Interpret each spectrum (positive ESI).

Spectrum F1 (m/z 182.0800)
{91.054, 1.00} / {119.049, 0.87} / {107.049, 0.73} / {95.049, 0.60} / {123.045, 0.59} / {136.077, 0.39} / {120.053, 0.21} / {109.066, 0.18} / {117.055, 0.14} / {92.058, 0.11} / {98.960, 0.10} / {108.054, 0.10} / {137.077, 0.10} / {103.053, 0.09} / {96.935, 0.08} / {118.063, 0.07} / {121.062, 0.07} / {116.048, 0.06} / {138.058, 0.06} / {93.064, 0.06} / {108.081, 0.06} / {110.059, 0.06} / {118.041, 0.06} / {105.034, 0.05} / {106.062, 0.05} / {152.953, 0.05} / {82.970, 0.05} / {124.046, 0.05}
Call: Peaks explained: 136.077 C8H10NO+, 123.045 C7H7O2+, 119.049 C8H7O+, 107.049 C7H7O+, 95.049 C6H7O+, 91.054 C7H7+. Likely Tyrosine, NC(Cc1ccc(O)cc1)C(=O)O (C9H11NO3, [M+H]+). (p = 0.89). RT = 8.6 min.
Possible structures for C9H11NO3 [M+H]+ (probability): 0.89 Tyrosine, NC(Cc1ccc(O)cc1)C(=O)O; 0.11 something else

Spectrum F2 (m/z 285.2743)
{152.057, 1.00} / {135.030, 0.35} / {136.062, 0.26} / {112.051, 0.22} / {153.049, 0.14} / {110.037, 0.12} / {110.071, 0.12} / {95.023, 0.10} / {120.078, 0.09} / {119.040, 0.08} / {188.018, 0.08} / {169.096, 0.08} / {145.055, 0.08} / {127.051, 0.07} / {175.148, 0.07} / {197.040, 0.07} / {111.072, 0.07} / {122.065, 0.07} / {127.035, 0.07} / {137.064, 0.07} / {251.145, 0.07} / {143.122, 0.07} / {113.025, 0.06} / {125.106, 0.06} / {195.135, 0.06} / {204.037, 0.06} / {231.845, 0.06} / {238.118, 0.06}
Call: No formula scored well. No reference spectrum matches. RT = 13.8 min

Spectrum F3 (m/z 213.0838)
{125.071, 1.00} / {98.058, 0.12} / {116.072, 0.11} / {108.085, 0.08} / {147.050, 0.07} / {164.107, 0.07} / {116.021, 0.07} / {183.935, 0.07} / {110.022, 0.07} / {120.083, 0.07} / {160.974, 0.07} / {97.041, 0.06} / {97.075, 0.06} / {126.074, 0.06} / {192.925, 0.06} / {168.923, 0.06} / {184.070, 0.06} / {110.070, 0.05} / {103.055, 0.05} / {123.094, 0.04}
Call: Low-mass fragments fit 97.041 C4H5N2O+. No formula scored well. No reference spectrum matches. RT = 14.0 min

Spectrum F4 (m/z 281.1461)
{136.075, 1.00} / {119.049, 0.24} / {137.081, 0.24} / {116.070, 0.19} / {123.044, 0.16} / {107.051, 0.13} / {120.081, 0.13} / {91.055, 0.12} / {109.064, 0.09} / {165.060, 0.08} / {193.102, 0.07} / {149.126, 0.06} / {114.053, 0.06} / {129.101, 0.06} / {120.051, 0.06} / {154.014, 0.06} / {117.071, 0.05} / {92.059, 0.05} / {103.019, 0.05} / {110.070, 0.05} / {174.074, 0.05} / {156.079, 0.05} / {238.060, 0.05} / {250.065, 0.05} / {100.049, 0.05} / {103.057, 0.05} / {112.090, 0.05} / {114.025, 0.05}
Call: Low-mass fragments fit 120.081 C8H10N+, 116.070 C5H10NO2+. No formula scored well. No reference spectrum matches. RT = 14.4 min

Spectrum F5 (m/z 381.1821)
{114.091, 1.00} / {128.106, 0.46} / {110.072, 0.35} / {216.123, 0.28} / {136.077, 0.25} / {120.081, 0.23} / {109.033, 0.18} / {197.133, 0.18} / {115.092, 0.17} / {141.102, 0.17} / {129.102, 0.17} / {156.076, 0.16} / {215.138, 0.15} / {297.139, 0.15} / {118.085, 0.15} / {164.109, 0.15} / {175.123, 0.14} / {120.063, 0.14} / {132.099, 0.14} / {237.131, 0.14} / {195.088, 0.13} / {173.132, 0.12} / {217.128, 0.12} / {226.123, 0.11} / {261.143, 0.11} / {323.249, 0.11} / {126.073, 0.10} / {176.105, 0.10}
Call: No formula scored well. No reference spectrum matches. RT = 14.5 min

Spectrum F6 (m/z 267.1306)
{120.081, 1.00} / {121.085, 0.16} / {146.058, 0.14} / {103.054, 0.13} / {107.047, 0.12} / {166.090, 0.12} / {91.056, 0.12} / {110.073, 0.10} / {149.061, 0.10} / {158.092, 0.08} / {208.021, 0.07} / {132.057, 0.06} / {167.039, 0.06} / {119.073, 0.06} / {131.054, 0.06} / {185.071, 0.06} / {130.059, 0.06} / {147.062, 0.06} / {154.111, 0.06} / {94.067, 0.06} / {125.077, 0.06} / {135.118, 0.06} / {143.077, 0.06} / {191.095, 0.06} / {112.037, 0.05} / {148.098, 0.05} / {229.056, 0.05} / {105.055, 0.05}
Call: Low-mass fragments fit 105.055 C4H9O3+. No formula scored well. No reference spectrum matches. RT = 15.1 min

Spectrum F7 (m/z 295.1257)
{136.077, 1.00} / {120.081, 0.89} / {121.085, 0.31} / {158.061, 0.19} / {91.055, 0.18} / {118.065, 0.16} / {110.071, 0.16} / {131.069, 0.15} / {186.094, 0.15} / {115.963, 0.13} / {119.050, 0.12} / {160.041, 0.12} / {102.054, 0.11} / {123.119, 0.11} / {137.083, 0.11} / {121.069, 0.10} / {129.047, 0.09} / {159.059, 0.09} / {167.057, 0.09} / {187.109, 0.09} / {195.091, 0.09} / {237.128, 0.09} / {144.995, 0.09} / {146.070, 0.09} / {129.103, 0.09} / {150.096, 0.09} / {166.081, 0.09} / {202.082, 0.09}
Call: Low-mass fragments fit 120.081 C8H10N+, 102.054 C4H8NO2+. Commonly read as 120.081 (phenylalanine immonium), though other structures fit. No formula scored well. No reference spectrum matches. RT = 15.4 min

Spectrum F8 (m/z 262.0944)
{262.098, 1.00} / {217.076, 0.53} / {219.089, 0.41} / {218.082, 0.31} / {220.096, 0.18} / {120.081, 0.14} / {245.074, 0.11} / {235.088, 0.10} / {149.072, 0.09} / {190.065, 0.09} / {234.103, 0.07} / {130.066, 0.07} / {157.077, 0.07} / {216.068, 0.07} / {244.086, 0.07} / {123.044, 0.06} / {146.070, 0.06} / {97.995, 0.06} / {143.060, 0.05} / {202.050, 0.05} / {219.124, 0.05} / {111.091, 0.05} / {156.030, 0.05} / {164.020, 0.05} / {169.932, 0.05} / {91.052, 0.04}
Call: Neutral losses: HNCO to 219.089. Low-mass fragments fit 130.066 C9H8N+, 120.081 C8H10N+. Commonly read as 120.081 (phenylalanine immonium), though other structures fit. No formula scored well. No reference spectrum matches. RT = 17.0 min

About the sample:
Source: Pseudomonas aeruginosa
MS platform: maXis
Preparation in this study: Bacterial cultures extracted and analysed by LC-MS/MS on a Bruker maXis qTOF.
Strain: PAO1
Genotype: wild type
Data set: Paeruginosa PAO1 - PhzF2 metabolomics
